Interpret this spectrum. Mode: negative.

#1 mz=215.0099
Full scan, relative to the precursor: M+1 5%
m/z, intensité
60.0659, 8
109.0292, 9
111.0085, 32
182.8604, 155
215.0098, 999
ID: Tentative composition C10H3N2O4-. This scan alone may not settle the call. RT = 21.9 min CE 30.

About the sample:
Acquired on: Thermo Q Exactive Orbitrap
Study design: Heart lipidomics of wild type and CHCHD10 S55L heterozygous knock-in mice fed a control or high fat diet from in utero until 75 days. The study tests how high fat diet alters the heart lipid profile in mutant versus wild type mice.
Sample metadata: run type: pooled QC; method: negative mode; material: Heart; genotype: WT; sample source: Heart
Study: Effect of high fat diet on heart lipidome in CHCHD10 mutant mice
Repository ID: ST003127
